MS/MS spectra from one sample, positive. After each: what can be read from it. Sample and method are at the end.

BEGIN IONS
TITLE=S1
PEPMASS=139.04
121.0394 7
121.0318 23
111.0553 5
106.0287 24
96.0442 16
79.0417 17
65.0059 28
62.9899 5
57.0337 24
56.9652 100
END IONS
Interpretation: Low-mass fragments fit 57.0337 C3H5O+. tR 524 s.

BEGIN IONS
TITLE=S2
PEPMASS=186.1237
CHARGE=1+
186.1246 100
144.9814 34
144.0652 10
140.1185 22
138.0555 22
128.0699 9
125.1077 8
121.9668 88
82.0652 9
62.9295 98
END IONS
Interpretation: Low-mass fragments fit 140.1185 C7H14N3+, 125.1077 C7H13N2+, 82.0652 C5H8N+. tR 524 s.

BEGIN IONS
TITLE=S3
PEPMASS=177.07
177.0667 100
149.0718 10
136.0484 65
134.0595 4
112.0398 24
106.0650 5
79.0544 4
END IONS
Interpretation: Unknown. tR 525 s.

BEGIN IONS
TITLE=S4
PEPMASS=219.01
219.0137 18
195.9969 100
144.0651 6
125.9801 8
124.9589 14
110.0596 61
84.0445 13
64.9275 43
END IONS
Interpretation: Not annotated. tR 527 s.

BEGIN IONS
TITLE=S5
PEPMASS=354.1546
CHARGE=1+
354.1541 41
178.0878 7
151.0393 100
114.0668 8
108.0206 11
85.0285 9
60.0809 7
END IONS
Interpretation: Low-mass fragments fit 85.0285 C4H5O2+, 60.0809 C3H10N+. tR 527 s.

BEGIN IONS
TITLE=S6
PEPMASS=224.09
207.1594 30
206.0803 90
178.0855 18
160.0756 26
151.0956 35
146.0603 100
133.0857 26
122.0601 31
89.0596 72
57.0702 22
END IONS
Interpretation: Low-mass fragments fit 133.0857 C6H13O3+, 122.0601 C7H8NO+, 89.0596 C4H9O2+, 57.0702 C4H9+. Possible markers: 133.0857 (polyethylene glycol unit), 89.0596 (polyethylene glycol unit). tR 528 s.

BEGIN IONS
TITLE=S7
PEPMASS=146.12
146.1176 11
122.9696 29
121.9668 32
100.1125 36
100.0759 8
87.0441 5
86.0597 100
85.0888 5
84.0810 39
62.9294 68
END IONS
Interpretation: Unknown. tR 529 s.

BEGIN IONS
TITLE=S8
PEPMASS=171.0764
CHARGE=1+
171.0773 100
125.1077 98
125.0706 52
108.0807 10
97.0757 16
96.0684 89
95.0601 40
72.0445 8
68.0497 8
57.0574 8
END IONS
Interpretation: Low-mass fragments fit 125.0706 C6H9N2O+, 108.0807 C7H10N+, 97.0757 C5H9N2+, 95.0601 C5H7N2+, 72.0445 C3H6NO+, 68.0497 C4H6N+. tR 529 s.

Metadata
Organism or sample type: Homo sapiens
Mass spectrometer: Q Exactive
Material: urine
Smoking: Smoker
Method: pHILIC, Q Exactive, positive mode MS/MS
Clinical group: resistant hypertension patients
Extract: chloroform/methanol/water (1:3:1)
Study: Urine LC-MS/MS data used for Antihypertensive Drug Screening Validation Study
